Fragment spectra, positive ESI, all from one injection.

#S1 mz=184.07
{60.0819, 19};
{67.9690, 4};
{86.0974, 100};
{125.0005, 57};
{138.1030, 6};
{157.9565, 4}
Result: No formula scored well. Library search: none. Eluted at 23.4 min.

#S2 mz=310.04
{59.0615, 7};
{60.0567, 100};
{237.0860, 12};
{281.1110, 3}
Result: No formula scored well. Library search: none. Eluted at 12.8 min.

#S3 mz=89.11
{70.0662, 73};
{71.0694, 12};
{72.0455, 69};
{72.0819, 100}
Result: Low-mass fragments fit 72.0819 C4H10N+. No formula scored well. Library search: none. Eluted at 33.2 min.

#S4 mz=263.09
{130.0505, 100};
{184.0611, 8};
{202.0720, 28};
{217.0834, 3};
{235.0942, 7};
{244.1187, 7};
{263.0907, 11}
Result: Low-mass fragments fit 130.0505 C5H8NO3+. No formula scored well. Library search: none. Eluted at 13.4 min.

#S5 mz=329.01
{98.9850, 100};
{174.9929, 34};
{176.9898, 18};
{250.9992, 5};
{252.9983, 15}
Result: No formula scored well. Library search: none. Eluted at 18.2 min.

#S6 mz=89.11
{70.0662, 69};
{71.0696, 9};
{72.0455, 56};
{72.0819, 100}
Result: Low-mass fragments fit 72.0819 C4H10N+. No formula scored well. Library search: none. Eluted at 29.8 min.

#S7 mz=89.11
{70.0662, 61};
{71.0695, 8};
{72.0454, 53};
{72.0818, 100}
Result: Low-mass fragments fit 72.0818 C4H10N+. No formula scored well. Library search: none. Eluted at 19.9 min.

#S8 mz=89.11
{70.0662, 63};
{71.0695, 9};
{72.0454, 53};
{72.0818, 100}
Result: Low-mass fragments fit 72.0818 C4H10N+. No formula scored well. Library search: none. Eluted at 27.5 min.

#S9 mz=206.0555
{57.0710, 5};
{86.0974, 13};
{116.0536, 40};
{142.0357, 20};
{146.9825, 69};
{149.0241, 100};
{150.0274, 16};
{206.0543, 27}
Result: No formula scored well. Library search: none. Eluted at 19.3 min.

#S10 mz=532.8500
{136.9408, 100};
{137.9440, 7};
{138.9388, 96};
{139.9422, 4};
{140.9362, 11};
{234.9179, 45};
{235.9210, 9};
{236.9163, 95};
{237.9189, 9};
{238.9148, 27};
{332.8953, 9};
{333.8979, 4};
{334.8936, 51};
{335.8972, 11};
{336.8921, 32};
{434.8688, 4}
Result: Likely inorganic or metal-containing ion. Eluted at 15.0 min.

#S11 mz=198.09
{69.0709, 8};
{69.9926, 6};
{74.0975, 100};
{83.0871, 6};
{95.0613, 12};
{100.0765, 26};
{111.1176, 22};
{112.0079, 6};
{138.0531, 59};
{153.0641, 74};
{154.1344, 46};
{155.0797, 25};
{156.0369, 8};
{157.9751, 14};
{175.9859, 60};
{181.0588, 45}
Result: Low-mass fragments fit 100.0765 C5H10NO+, 95.0613 C5H7N2+, 74.0975 C4H12N+, 69.0709 C5H9+. No formula scored well. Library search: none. Eluted at 13.1 min.

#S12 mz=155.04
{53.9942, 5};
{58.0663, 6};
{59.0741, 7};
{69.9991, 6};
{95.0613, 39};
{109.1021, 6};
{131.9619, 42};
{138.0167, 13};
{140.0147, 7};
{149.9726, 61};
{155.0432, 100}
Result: Low-mass fragments fit 95.0613 C5H7N2+. No formula scored well. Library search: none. Eluted at 13.0 min.

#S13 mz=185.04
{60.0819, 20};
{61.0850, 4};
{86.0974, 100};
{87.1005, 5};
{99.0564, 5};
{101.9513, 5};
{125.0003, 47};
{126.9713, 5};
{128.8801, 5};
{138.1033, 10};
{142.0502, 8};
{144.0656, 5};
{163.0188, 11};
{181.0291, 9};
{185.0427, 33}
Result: Low-mass fragments fit 99.0564 C4H7N2O+. No formula scored well. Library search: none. Eluted at 13.9 min.

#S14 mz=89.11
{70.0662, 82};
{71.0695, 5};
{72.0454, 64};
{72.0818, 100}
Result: Low-mass fragments fit 72.0818 C4H10N+. No formula scored well. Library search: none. Eluted at 34.6 min.

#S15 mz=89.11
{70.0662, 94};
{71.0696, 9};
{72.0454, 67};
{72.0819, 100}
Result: Low-mass fragments fit 72.0819 C4H10N+. No formula scored well. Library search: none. Eluted at 32.6 min.

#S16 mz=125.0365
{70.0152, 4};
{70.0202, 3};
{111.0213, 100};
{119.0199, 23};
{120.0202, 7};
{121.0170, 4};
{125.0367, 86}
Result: No formula scored well. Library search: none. Eluted at 27.0 min.

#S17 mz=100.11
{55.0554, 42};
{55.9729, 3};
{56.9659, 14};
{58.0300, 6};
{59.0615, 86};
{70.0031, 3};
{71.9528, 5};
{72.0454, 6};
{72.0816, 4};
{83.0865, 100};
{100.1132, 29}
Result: No formula scored well. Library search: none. Eluted at 25.8 min.

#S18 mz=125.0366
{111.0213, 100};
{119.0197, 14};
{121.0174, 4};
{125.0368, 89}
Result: No formula scored well. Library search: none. Eluted at 24.1 min.

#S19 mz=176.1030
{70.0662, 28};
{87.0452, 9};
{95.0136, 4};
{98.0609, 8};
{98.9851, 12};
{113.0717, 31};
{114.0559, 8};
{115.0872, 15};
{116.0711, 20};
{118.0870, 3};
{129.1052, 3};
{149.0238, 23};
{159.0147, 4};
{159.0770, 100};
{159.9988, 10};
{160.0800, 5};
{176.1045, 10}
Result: Low-mass fragments fit 159.0770 C6H11N2O3+, 116.0711 C5H10NO2+, 115.0872 C5H11N2O+, 114.0559 C5H8NO2+, 113.0717 C5H9N2O+, 98.0609 C5H8NO+. No formula scored well. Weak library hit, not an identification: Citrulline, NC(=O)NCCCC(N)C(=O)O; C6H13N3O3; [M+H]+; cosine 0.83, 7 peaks. Eluted at 13.1 min.

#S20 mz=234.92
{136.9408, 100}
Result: Likely inorganic or metal-containing ion. Eluted at 15.9 min.

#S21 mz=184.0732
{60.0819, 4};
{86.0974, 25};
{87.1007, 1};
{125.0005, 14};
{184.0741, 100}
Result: Low-mass fragments fit 86.0974 C5H12N+. No formula scored well. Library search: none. Eluted at 15.7 min.

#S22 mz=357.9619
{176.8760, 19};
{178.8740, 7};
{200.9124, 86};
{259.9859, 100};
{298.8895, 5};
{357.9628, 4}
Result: Likely inorganic or metal-containing ion. Eluted at 15.7 min.

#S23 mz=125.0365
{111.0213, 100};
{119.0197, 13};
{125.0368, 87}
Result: No formula scored well. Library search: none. Eluted at 24.8 min.

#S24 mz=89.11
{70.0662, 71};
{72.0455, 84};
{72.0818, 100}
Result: Low-mass fragments fit 72.0818 C4H10N+. No formula scored well. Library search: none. Eluted at 34.2 min.

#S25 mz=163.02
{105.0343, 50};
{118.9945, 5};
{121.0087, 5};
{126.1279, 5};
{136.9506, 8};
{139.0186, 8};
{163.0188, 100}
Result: No formula scored well. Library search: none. Eluted at 32.4 min.

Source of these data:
Sample origin: Caulobacter_sp
Instrument: Q Exactive
Preparation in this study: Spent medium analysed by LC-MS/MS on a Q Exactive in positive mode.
Material: spent medium
Method: Q Exactive, positive mode, LC-MS/MS
Strain: URHA0033
Treatment: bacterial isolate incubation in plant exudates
Study: Avena isolates exudates uptake
